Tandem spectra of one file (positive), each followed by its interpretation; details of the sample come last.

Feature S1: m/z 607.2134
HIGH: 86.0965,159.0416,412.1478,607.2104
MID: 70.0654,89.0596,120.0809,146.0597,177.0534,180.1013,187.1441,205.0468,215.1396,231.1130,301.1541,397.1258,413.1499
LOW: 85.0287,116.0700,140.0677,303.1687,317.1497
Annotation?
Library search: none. No confident formula. Low-mass fragments fit 120.0809 C8H10N+, 116.0700 C5H10NO2+, 89.0596 C4H9O2+, 86.0965 C5H12N+, 85.0287 C4H5O2+, 70.0654 C4H8N+. Often a marker: 120.0809 (phenylalanine immonium), 89.0596 (polyethylene glycol unit), 86.0965 (leucine or isoleucine immonium); isomers are possible. It comes off at 207 s.

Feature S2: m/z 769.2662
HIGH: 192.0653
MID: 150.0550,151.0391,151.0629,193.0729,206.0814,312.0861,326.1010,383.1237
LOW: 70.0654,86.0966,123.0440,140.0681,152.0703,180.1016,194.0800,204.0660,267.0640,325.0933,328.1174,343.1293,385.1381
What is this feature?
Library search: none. No confident formula. Low-mass fragments fit 86.0966 C5H12N+, 70.0654 C4H8N+. It comes off at 203 s.

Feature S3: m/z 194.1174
HIGH: 135.0440 [C8H7O2+],194.1174 [C11H16NO2+ (precursor)]
MID: 58.0656 [C3H8N+],145.0284,177.0547
LOW: 59.0496 [C3H7O+],79.0543 [C6H7+],81.0700 [C6H9+],89.0599,93.0698 [C7H9+],95.0857,105.0698 [C8H9+],107.0491 [C7H7O+],107.0854 [C8H11+],121.1012 [C9H13+],133.0650 [C9H9O+],135.1167 [C10H15+],136.0471,161.0597,163.0391
What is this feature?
Best ion formula, uncertain: C11H16NO2+. It comes off at 204 s.
Possible structures for C11H16NO2 [M]+ (probability): (4-carboxyphenyl)methyl-trimethylazanium, C[N+](C)(C)Cc1ccc(C(=O)O)cc1 (16%); other (84%)

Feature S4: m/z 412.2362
HIGH: 70.0655,86.0965,116.0705
MID: 67.0546 [C5H7+],69.0701 [C5H9+],72.0810,81.0701 [C6H9+],83.0856 [C6H11+],93.0698 [C7H9+],95.0854 [C7H11+],107.0853 [C8H11+],109.1011 [C8H13+],119.0854 [C9H11+],125.0962 [C8H13O+],130.0499,173.1171 [C9H17O3+],189.1117 [C9H17O4+],277.2146,278.2195,279.2322,377.2793,395.2892
Identity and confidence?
Best ion formula, uncertain: C18H38NO7S+. This scan alone may not settle the call. It comes off at 210 s.

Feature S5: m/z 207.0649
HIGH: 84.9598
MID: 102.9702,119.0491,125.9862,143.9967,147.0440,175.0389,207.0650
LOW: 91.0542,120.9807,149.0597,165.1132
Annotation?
Probably not a sample metabolite as such: calcium adduct ion, CaC5H15N2O4+. It comes off at 203 s.

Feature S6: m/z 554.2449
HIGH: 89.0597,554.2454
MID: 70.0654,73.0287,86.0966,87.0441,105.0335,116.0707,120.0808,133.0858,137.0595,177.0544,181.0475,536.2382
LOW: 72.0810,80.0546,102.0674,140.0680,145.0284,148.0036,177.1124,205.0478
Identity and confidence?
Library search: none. No confident formula. Low-mass fragments fit 120.0808 C8H10N+, 116.0707 C5H10NO2+, 89.0597 C4H9O2+, 87.0441 C4H7O2+, 86.0966 C5H12N+, 73.0287 C3H5O2+, 72.0810 C4H10N+, 70.0654 C4H8N+. Often a marker: 120.0808 (phenylalanine immonium), 89.0597 (polyethylene glycol unit), 86.0966 (leucine or isoleucine immonium); isomers are possible. It comes off at 204 s.

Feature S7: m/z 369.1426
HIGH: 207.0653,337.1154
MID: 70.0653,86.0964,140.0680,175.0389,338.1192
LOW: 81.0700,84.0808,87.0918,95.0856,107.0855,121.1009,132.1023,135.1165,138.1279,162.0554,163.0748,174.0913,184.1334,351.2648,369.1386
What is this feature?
Best ion formula, uncertain: C20H21N2O5+. This scan alone may not settle the call. It comes off at 209 s.

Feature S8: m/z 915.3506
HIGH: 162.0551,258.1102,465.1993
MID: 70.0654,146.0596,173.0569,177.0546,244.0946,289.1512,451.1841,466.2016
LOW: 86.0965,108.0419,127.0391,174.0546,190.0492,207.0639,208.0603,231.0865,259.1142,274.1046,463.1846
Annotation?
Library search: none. No confident formula. Low-mass fragments fit 86.0965 C5H12N+, 70.0654 C4H8N+. Often a marker: 70.0654 (proline immonium); isomers are possible. It comes off at 206 s.

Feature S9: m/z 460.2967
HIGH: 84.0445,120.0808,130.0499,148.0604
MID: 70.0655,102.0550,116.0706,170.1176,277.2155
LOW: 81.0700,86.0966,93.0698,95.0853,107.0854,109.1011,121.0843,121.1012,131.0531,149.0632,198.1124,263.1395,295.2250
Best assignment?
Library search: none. No confident formula. Low-mass fragments fit 130.0499 C5H8NO3+, 121.1012 C9H13+, 120.0808 C8H10N+, 116.0706 C5H10NO2+, 102.0550 C4H8NO2+, 95.0853 C7H11+, 86.0966 C5H12N+, 84.0445 C4H6NO+, 81.0700 C6H9+, 70.0655 C4H8N+. Often a marker: 120.0808 (phenylalanine immonium), 84.0445 (glutamate or glutamine fragment); isomers are possible. It comes off at 205 s.

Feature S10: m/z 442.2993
HIGH: 59.0496 [C3H7O+],131.0702 [C6H11O3+],177.0546 [C10H9O3+]
MID: 70.0654,72.0812,84.0810,86.0966,103.0752 [C5H11O2+],117.0908 [C6H13O2+],137.0600 [C8H9O2+],145.0284 [C9H5O2+],257.2224,265.1542
LOW: 81.0701 [C6H9+],95.0854 [C7H11+],117.0545 [C5H9O3+],130.0498,130.0863,178.0579,228.0481,267.1703,325.1016
What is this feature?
Best ion formula, uncertain: C20H44NO9+. It comes off at 208 s.

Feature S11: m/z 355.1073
HIGH: 259.1186 [C13H15N4O2+],298.1070,305.0693 [C13H13N4O3S+]
MID: 243.0879 [C12H11N4O2+],244.0948 [C12H12N4O2+•],257.1035 [C13H13N4O2+],260.1216,294.2416,299.1098,306.0733,323.0900
LOW: 81.0700 [C6H9+],93.0700 [C7H9+],95.0855 [C7H11+],107.0855 [C8H11+],109.1009 [C8H13+],121.1011 [C9H13+],122.0600 [C7H8NO+],135.1167 [C10H15+],137.0595 [C8H9O2+],229.0720 [C11H9N4O2+],324.0923
What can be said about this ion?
Ion C14H19N4O5S+, likely [M+H]+ of C14H18N4O5S; structure open. This scan alone may not settle the call. It comes off at 212 s.

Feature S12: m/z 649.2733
HIGH: 201.0544 [C12H9O3+],335.0906 [C20H15O5+],367.1177 [C21H19O6+]
MID: 86.0967 [C5H12N+],89.0598,145.0283 [C9H5O2+],167.0703 [C9H11O3+],177.0545 [C10H9O3+],213.0542 [C13H9O3+],231.0655 [C13H11O4+],303.0642 [C19H11O4+],320.0670 [C19H12O5+•],336.0939,355.1173 [C20H19O6+],368.1189,385.1277 [C21H21O7+]
LOW: 72.0810 [C4H10N+],120.0805 [C8H10N+],137.0592 [C8H9O2+],202.0574,304.0692,307.0951 [C19H15O4+]
Identity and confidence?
Ion C35H41N2O10+, likely [M+H]+ of C35H40N2O10; structure open. It comes off at 210 s.
Possible structures for C35H40N2O10 [M+H]+ (probability): COc1cc(C=CC(=O)NCCCCNC(=O)C=Cc2cc(OC)c3c(c2)C(CO)C(c2cc(OC)c(O)c(OC)c2)O3)ccc1O (in silico) (10%); other (90%)

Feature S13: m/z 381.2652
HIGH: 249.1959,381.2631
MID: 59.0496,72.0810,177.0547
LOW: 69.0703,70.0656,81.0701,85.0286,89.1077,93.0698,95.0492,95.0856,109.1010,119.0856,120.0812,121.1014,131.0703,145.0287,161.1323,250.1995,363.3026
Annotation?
Best ion formula, uncertain: C22H37O5+. This scan alone may not settle the call. It comes off at 209 s.

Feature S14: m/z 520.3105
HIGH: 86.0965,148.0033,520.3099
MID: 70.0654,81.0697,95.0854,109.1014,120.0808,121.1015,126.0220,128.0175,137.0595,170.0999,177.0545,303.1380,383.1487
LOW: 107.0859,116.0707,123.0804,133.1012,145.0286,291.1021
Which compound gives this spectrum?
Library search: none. Ranked ion formulas (unconfirmed): C29H46NO5S+ (90% of fragment height). Low-mass fragments fit 133.1012 C10H13+, 121.1015 C9H13+, 120.0808 C8H10N+, 116.0707 C5H10NO2+, 109.1014 C8H13+, 107.0859 C8H11+, 95.0854 C7H11+, 86.0965 C5H12N+, 81.0697 C6H9+, 70.0654 C4H8N+. Often a marker: 120.0808 (phenylalanine immonium), 86.0965 (leucine or isoleucine immonium), 70.0654 (proline immonium); isomers are possible. It comes off at 207 s.

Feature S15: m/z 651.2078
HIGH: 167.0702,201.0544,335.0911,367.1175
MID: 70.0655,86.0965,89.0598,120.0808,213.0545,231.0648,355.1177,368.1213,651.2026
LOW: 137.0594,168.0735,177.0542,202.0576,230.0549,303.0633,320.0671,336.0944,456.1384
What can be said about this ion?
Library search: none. No confident formula. Low-mass fragments fit 120.0808 C8H10N+, 89.0598 C4H9O2+, 86.0965 C5H12N+, 70.0655 C4H8N+. Often a marker: 86.0965 (leucine or isoleucine immonium), 70.0655 (proline immonium); isomers are possible. It comes off at 205 s.

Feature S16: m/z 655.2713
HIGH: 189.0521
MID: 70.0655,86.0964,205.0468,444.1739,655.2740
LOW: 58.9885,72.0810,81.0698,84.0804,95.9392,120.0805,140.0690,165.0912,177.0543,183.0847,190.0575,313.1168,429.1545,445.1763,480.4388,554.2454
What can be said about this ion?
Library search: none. No confident formula. Low-mass fragments fit 120.0805 C8H10N+, 86.0964 C5H12N+, 81.0698 C6H9+, 72.0810 C4H10N+, 70.0655 C4H8N+. Often a marker: 86.0964 (leucine or isoleucine immonium), 70.0655 (proline immonium); isomers are possible. It comes off at 207 s.

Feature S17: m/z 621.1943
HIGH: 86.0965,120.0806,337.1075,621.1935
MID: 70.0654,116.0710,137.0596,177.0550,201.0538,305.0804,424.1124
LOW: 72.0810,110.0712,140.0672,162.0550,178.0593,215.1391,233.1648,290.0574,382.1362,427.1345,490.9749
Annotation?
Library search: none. No confident formula. Low-mass fragments fit 120.0806 C8H10N+, 116.0710 C5H10NO2+, 86.0965 C5H12N+, 72.0810 C4H10N+, 70.0654 C4H8N+. Often a marker: 120.0806 (phenylalanine immonium), 86.0965 (leucine or isoleucine immonium), 70.0654 (proline immonium); isomers are possible. It comes off at 206 s.

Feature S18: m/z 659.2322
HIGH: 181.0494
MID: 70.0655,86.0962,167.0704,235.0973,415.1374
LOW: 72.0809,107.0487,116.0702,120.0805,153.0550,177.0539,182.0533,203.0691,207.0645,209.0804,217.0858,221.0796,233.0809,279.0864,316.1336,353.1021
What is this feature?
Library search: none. No confident formula. Low-mass fragments fit 86.0962 C5H12N+, 70.0655 C4H8N+. Often a marker: 70.0655 (proline immonium); isomers are possible. It comes off at 203 s.

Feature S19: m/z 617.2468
HIGH: 137.0598 [C8H9O2+],201.0546 [C12H9O3+],256.0603 [C14H10NO4+],298.1064 [C17H16NO4+],315.1335 [C17H19N2O4+],439.1857 [C24H27N2O6+]
MID: 70.0654 [C4H8N+],72.0811 [C4H10N+],86.0966 [C5H12N+],147.0434 [C9H7O2+],148.0039,191.0700 [C11H11O3+],257.0630,297.1214 [C17H17N2O3+],299.1104,316.1365,323.0911 [C19H15O5+],422.1587 [C24H24NO6+],440.1876,493.1953 [C27H29N2O7+]
LOW: 169.0974 [C8H13N2O2+],617.2424 [C34H37N2O9+ (precursor)]
Identity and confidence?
Ion C34H37N2O9+, likely [M+H]+ of C34H36N2O9; structure open. This scan alone may not settle the call. It comes off at 213 s.

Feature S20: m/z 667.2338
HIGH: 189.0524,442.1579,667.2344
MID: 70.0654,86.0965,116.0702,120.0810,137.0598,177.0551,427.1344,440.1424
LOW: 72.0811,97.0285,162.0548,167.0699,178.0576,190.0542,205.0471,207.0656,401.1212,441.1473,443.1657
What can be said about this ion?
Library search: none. No confident formula. Low-mass fragments fit 120.0810 C8H10N+, 116.0702 C5H10NO2+, 86.0965 C5H12N+, 72.0811 C4H10N+, 70.0654 C4H8N+. Often a marker: 86.0965 (leucine or isoleucine immonium), 70.0654 (proline immonium); isomers are possible. It comes off at 203 s.

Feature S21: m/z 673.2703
HIGH: 673.2712 [C35H42N2NaO10+ (precursor)]
MID: 70.0654 [C4H8N+],86.0964 [C5H12N+],181.0494 [C9H9O4+]
LOW: 72.0811 [C4H10N+],95.0856 [C7H11+],99.0439 [C5H7O2+],116.0702 [C5H10NO2+],120.0807 [C8H10N+],127.0390 [C6H7O3+],145.0493 [C6H9O4+],146.0602 [C9H8NO+],162.0559 [C9H8NO2+],167.0705 [C9H11O3+],173.1170 [C9H17O3+],177.0546 [C10H9O3+],204.0161,230.1095 [C18H14+•],233.0800,237.2049,277.2151,383.2354
Identity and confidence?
Best ion formula, uncertain: C35H42N2NaO10+. This ion alone may not settle the call. It comes off at 204 s.

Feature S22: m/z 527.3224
HIGH: 86.0965 [C5H12N+],527.3209 [C27H44N4NaO5+ (precursor)]
MID: 70.0654 [C4H8N+],89.0597,116.0707 [C5H10NO2+],120.0807 [C8H10N+],130.0498 [C5H8NO3+],147.0769,347.2549,387.1786 [C18H26N3NaO5+•]
LOW: 84.0805 [C5H10N+],95.0856 [C7H11+],130.0647 [C9H8N+],133.1011 [C10H13+],135.1167 [C10H15+],137.0594 [C8H9O2+],177.0548 [C10H9O3+],193.0863 [C11H13O3+],203.0528 [C7H8N4NaO2+],222.0053,281.2256,299.2344
Identity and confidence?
Best ion formula, uncertain: C27H44N4NaO5+. This ion alone may not settle the call. It comes off at 204 s.

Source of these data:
Organism: Mus musculus
Mass spectrometer: Q Exactive
Material: feces
Strain: C57BL/6N
Method: C18 UHPLC, Q Exactive, positive mode
Title: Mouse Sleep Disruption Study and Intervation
Tags: Sleep Disruption
